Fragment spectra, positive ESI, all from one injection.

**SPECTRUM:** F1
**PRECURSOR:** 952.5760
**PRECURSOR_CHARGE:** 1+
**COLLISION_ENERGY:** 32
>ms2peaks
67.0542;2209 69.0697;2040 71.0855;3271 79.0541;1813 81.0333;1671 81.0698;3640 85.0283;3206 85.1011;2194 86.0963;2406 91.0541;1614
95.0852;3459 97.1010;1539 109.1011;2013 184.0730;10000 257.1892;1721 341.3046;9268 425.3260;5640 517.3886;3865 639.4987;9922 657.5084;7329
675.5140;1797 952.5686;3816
By mass alone: 109.1011 C8H13+, 97.1010 C7H13+, 95.0852 C7H11+, 91.0541 C7H7+, 86.0963 C5H12N+, 85.1011 C6H13+, 85.0283 C4H5O2+, 81.0698 C6H9+, 79.0541 C6H7+, 71.0855 C5H11+, 69.0697 C5H9+, 67.0542 C5H7+. Often a marker: 91.0541 (benzyl or tropylium); isomers are possible. No confident formula. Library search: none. It comes off at 6.8 min.

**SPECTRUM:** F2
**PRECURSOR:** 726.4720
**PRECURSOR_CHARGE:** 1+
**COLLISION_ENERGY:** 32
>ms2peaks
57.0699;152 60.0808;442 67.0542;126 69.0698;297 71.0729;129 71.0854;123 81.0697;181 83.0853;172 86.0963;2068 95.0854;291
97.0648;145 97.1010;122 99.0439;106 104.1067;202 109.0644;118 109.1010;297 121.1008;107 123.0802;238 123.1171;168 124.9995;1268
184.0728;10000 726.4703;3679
By mass alone: 86.0963 C5H12N+. Candidate ion formulas, none certain: C39H69NO9P+ (100% of fragment height). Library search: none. It comes off at 6.8 min.

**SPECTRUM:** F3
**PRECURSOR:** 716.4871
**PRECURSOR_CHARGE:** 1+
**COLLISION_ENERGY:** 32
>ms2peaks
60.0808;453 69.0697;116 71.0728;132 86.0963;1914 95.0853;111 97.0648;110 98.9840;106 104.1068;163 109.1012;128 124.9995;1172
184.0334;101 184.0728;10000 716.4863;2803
Candidate ion formulas, none certain: C38H71NO9P+ (96% of fragment height). The first would be C38H70NO9P as [M+H]+. Assuming C38H71NO9P+: fragments: 184.0728 C5H15NO4P+, 124.9995 C2H6O4P+, 86.0963 C5H12N+, 60.0808 C3H10N+. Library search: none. It comes off at 6.8 min.

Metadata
Species: Mus musculus
Acquired on: Thermo Q Exactive HF hybrid Orbitrap
Sample metadata: medium: standard chow diet; material: liver
Title: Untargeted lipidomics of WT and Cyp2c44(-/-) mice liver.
